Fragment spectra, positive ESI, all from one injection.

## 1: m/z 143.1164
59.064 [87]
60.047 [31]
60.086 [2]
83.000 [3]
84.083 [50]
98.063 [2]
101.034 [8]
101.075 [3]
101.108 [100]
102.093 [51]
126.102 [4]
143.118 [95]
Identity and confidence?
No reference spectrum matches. No confident formula. By mass alone: 101.108 C5H13N2+. Retention 2.8 min.

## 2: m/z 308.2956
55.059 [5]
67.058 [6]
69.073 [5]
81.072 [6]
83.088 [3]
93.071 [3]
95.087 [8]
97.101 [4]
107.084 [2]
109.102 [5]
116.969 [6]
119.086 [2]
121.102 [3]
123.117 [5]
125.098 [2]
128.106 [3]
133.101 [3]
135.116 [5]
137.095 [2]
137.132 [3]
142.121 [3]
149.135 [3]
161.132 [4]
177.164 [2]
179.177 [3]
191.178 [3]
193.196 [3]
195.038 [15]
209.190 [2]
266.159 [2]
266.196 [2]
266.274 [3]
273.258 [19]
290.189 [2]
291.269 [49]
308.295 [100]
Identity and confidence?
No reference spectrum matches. No confident formula. Mass differences fit NH3 to 291.269, H2O + NH3 to 273.258. By mass alone: 137.132 C10H17+, 123.117 C9H15+, 121.102 C9H13+, 109.102 C8H13+, 97.101 C7H13+. Retention 2.9 min.

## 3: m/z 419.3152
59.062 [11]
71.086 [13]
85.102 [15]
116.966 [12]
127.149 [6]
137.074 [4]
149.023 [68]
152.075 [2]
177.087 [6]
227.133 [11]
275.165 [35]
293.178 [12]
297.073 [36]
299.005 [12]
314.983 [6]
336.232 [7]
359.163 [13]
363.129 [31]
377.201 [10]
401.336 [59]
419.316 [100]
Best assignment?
Likely formula C26H42O4 ([M+H]+, ion C26H43O4+). Retention 2.7 min.

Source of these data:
Organism: Homo sapiens
Study design: Lipidomics of subcutaneous white adipose tissue biopsies from patients carrying different hormone-sensitive lipase (HSL) variants. The design compares wild type, heterozygous and knockout HSL carriers.
Run details: material: white subcutaneous adipose tissue; method: QTOF positive mode
Title: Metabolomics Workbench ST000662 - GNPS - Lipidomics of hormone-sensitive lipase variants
Tags: Metabolomics Workbench, ST000662, MS analysis
